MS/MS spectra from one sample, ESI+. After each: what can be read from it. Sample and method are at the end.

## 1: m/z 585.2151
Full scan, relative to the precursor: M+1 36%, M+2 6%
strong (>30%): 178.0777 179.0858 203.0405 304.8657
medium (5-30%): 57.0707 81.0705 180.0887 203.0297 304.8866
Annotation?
Tentative composition C35H34KN2O4+. Another ion of the same compound would help confirm this. Much of the strong signal is not assigned to this ion. Retention time: 799 s. Energy setting: 55.

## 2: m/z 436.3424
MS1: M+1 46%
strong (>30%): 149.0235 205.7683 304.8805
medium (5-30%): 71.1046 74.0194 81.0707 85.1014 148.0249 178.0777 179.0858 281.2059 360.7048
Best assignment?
Tentative composition C26H46NO4+. Confidence 0.82. Retention time: 800 s. Energy setting: 55.
Possible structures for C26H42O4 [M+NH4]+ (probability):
Dinonyl phthalate, CCCCCCCCCOC(=O)c1ccccc1C(=O)OCCCCCCCCC: 0.13
Octyl decyl phthalate, CCCCCCCCCCOC(=O)c1ccccc1C(=O)OCCCCCCCC: 0.06
2-(16-methylheptadecan-5-yloxycarbonyl)benzoic acid, CCCCC(CCCCCCCCCCC(C)C)OC(=O)c1ccccc1C(=O)O: 0.04
bis(2-ethylheptyl) benzene-1,2-dicarboxylate, CCCCCC(CC)COC(=O)c1ccccc1C(=O)OCC(CC)CCCCC: 0.04
2-(2-methylheptadecan-8-yloxycarbonyl)benzoic acid, CCCCCCCCCC(CCCCCC(C)C)OC(=O)c1ccccc1C(=O)O: 0.04
other: 0.69

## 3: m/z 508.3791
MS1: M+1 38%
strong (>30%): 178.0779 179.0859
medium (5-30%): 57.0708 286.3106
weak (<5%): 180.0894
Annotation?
Main product ions: 179.0859 C14H11+, 57.0708 C4H9+. Tentative composition C33H50NO3+. Confidence 0.78. Retention time: 800 s. Energy setting: 55.

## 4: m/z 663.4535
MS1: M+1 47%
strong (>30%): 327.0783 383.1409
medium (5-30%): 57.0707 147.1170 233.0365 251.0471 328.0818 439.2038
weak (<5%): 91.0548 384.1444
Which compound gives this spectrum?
Likely formula C42H63O4P ([M+H]+, ion C42H64O4P+). Retention time: 801 s. Energy setting: 55.

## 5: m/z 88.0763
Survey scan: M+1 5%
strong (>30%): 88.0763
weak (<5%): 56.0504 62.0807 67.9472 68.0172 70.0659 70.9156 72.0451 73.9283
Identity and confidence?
Losses from the precursor: H2O to 70.0659, CH4O to 56.0504. By mass alone: 72.0451 C3H6NO+, 70.0659 C4H8N+. Possible markers: 70.0659 (proline immonium). Retention time: 801 s. Energy setting: 55.

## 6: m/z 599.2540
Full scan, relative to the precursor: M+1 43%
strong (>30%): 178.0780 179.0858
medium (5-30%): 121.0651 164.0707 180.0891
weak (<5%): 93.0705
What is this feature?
Assigned ions: 179.0858 C14H11+, 164.0707 C9H10NO2+, 121.0651 C8H9O+, 93.0705 C7H9+. Tentative composition C38H35N2O5+. Confidence 0.66. Retention time: 801 s. Energy setting: 55.
Possible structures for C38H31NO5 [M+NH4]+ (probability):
O=C(NCCc1ccc(OC(=O)OCC2c3ccccc3-c3ccccc32)cc1)OCC1c2ccccc2-c2ccccc21 (in silico): 0.13
other: 0.87

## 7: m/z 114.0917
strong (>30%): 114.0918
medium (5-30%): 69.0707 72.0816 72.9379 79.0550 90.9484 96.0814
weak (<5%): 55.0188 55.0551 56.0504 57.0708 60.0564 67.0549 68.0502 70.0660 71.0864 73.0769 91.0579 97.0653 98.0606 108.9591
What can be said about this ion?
Likely formula C6H11NO ([M+H]+, ion C6H12NO+). Confidence 0.76. Retention time: 802 s. Energy setting: 55.
Possible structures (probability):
Caprolactam, OC1=NCCCCC1 as [M+H]+: 0.12
Aminocaproic acid, NCCCCCC(=O)O as [M+H-H2O]+: 0.04
Leucine, CC(C)CC(N)C(=O)O as [M+H-H2O]+: 0.04
3-iminohexan-2-one, CCCC(=N)C(C)=O as [M+H]+: 0.03
other: 0.77

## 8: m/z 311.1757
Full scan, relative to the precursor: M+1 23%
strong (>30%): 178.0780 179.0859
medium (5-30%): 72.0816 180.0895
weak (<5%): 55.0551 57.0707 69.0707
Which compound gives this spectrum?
[M+H]+ of C19H22N2O2; a weak lead is NCCCCNC(=O)OCC1c2ccccc2-c2ccccc21 or something close to it. Confidence 0.52. Retention time: 802 s. Energy setting: 55.
Possible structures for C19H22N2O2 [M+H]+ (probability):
NCCCCNC(=O)OCC1c2ccccc2-c2ccccc21: 0.45
other: 0.55

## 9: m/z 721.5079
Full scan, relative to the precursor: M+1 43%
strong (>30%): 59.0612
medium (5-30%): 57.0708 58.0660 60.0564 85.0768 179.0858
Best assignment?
Tentative composition C44H70N2O4P+. Another ion of the same compound would help confirm this. Confidence 0.63. Retention time: 803 s. Energy setting: 55.

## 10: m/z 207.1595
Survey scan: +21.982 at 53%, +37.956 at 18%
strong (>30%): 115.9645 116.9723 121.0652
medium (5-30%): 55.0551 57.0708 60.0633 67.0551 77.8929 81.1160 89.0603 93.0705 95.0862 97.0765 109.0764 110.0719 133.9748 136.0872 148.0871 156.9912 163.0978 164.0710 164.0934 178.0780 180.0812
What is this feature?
Tentative composition C10H23O4+. This spectrum alone may not be enough to confirm it. Much of the strong signal is not assigned to this ion. Retention time: 803 s. Energy setting: 55.

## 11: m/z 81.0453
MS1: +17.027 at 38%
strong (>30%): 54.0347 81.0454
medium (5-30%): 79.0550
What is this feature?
Losses from the precursor: HCN to 54.0347. Retention time: 805 s. Energy setting: 55.

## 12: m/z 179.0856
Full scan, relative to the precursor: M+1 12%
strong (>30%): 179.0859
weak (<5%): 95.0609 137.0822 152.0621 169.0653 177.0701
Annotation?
Ion formula C14H11+; adduct and structure open. May be an in-source fragment. Retention time: 806 s. Energy setting: 55.

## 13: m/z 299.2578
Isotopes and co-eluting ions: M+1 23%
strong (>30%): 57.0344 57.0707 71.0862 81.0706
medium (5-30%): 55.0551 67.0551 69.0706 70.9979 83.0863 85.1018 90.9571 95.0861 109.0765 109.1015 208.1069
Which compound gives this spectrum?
Assigned ions: 95.0861 C7H11+, 81.0706 C6H9+, 71.0862 C5H11+, 69.0706 C5H9+, 57.0707 C4H9+, 57.0344 C3H5O+. A weak lead: MG 15:0, C18H36O4, [M+H-H2O]+. Confidence 0.51. Retention time: 806 s. Energy setting: 55.

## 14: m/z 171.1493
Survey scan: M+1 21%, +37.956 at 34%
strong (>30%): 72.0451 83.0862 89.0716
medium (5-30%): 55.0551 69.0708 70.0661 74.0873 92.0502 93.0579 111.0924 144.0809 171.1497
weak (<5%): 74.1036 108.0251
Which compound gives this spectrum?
Peaks explained: 92.0502 C6H6N+, 89.0716 C3H9N2O+, 83.0862 C6H11+, 72.0451 C3H6NO+, 69.0708 C5H9+, 55.0551 C4H7+. Likely formula C9H18N2O ([M+H]+, ion C9H19N2O+). Confidence 0.87. Retention time: 806 s. Energy setting: 55.
Possible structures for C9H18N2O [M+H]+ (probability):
3-Cyclohexyl-1,1-dimethylurea, CN(C)C(=O)NC1CCCCC1: 0.13
other: 0.87

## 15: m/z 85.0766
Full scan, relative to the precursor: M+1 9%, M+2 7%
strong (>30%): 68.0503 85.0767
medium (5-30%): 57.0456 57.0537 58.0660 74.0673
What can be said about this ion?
Tentative composition C4H9N2+. Confidence 0.89. Retention time: 807 s. Energy setting: 55.

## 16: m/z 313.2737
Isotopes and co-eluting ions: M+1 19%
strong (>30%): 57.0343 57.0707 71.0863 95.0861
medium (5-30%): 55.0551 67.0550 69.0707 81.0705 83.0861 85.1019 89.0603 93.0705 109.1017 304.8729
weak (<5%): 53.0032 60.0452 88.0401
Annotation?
A weak lead: MG 16:0, C19H38O4, [M+H-H2O]+. Confidence 0.58. Retention time: 807 s. Energy setting: 55.

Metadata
Organism or sample type: Bacteroides thetaiotaomicron
Acquired on: Thermo Q-Exactive HF
Run details: treatment: 13C-labelled inulin tracer; material: microbial cells; method: Fmoc-derivatization-LC-HRMS; strain: ATCC 29148; time: 24 h; sample source: Bacteroides thetaiotaomicron cells
Project: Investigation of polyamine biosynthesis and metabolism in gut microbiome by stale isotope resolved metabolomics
